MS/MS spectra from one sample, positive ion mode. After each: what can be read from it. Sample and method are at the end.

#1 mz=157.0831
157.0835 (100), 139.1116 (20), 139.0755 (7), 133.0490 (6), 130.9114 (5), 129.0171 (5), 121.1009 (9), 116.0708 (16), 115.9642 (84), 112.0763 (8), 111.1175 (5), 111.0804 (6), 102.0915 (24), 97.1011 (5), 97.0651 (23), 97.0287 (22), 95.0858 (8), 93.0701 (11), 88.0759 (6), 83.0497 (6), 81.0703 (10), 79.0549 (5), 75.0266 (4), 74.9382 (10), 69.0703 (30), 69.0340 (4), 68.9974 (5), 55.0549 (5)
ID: Ion formula probably C6H14NaO3+. Another ion of the same compound would help confirm this. Much of the strong signal is not assigned to this ion. Retention 603 s.

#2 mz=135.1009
117.0910 (3), 99.0444 (1), 89.0600 (22, C4H9O2+ (loss of C2H6O)), 74.0687 (4), 73.0653 (100, C4H9O+ (piece *CCOCC)), 69.0340 (15, C4H5O+ (loss of C2H10O2)), 59.0497 (3), 57.0342 (7, C3H5O+ (loss of C3H10O2))
ID: [M+H]+ of C6H14O3, probably 2-(2-Ethoxyethoxy)ethanol, CCOCCOCCO. Likely class: Organooxygen compounds. Estimated probability 0.77. Retention 605 s.
Possible structures for C6H14O3 [M+H]+ (probability): 2-(2-Ethoxyethoxy)ethanol, CCOCCOCCO, p=0.77; not listed, p=0.23

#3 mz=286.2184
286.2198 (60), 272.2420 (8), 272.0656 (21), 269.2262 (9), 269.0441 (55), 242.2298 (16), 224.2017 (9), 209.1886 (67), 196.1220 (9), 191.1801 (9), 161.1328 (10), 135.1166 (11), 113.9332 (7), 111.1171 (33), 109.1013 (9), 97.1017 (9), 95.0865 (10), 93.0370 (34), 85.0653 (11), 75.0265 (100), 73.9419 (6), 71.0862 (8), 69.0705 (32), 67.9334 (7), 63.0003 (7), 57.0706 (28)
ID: Losses from the precursor: CO2 to 242.2298. Small ions: 161.1328 C12H17+, 111.1171 C8H15+, 109.1013 C8H13+, 97.1017 C7H13+, 85.0653 C5H9O+, 69.0705 C5H9+. Retention 605 s.

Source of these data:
The study covers: Bacteria, Fungi
Mass spectrometer: Q Exactive Plus
Setting: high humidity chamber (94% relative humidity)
Material: building material coupon swab
Title: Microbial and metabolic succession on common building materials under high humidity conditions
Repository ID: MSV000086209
